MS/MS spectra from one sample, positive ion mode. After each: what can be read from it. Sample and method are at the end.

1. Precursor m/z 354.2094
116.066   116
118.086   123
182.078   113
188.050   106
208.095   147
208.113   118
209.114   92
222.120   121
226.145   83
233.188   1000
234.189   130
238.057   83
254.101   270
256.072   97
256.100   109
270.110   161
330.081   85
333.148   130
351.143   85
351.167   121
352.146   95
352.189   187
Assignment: Fragments with one fitting formula: 118.086 C5H12NO2+. Formula candidates: C19H32NO3S+ (score 0.14, explains 50%). Observed at 257 s.

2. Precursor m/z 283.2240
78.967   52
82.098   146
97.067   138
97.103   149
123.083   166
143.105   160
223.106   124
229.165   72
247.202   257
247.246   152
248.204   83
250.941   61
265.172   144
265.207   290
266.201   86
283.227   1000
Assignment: Mass differences fit HCl to 247.246, 2 H2O to 247.202. Fragments with one fitting formula: 97.103 C7H13+. Observed at 355 s.

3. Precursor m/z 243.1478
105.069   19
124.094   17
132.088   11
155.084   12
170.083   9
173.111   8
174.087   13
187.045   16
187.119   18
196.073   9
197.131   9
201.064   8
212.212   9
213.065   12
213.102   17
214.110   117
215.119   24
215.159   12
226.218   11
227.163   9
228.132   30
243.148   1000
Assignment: Tentative composition C15H19N2O+. Observed at 266 s.
Annotated peaks: 105.069 C8H9+ loss of C7H10N2O | 155.084 C12H11+ loss of C3H8N2O | 213.102 C13H13N2O+ loss of C2H6 | 215.119 C13H15N2O+ loss of C2H4 | 243.148 precursor

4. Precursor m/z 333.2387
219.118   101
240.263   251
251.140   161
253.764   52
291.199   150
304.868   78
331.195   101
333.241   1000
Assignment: Tentative composition C19H34NaO3+. Observed at 396 s.

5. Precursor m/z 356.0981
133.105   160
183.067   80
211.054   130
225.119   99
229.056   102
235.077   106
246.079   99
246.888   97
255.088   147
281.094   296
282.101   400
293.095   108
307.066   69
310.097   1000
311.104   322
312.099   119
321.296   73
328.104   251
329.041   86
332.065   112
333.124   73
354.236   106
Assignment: Likely formula C21H13N3O3 ([M+H]+, ion C21H14N3O3+). This scan alone may not settle the call. Observed at 311 s.
Annotated peaks: 235.077 C16H11O2+ loss of C5H3N3O | 282.101 C19H12N3+ loss of C2H2O3 | 310.097 C20H12N3O+ loss of CH2O2 | 328.104 C20H14N3O2+ loss of CO
Chance of each structure for C21H13N3O3 [M+H]+: Pityriacitrin B, O=C(O)c1cc2c([nH]c3ccccc32)c(C(=O)c2c[nH]c3ccccc23)n1: 0.31 | O=C(O)c1cc2c([nH]c3ccccc32)c(=O)c(-c2c[nH]c3ccccc23)n1: 0.07 | something else: 0.62

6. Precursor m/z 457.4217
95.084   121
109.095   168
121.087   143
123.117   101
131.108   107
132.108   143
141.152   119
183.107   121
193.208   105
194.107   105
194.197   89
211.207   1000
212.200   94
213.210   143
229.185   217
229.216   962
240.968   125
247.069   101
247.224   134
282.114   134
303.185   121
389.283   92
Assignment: Tentative composition C28H57O4+. Observed at 421 s.
Annotated peaks: 95.084 C7H11+ | 121.087 C5H13O3+ | 123.117 C9H15+ | 211.207 C14H27O+ | 229.216 C14H29O2+ | 247.224 C14H31O3+

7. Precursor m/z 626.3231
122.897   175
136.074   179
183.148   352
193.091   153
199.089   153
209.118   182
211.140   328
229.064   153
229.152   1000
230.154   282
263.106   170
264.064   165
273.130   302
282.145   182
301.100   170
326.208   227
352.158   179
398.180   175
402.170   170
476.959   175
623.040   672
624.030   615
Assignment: Tentative composition C31H44N7O7+. This scan alone may not settle the call. Observed at 253 s.
Annotated peaks: 183.148 C10H19N2O+ | 209.118 C12H17O3+ | 211.140 C6H19N4O4+ | 229.064 C17H9O+ | 229.152 C11H21N2O3+

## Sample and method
Organism: Staphylococcus epidermidis
Acquired on: maXis
Study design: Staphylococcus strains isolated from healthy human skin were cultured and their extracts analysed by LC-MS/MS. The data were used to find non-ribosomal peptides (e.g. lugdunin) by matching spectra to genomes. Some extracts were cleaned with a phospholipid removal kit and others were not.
This injection: medium: Tryptic Soy Broth; material: bacterial culture supernatant extract; extract: methanol; setting: healthy human skin isolate
Study: Staphylococcus healthy skin isolates
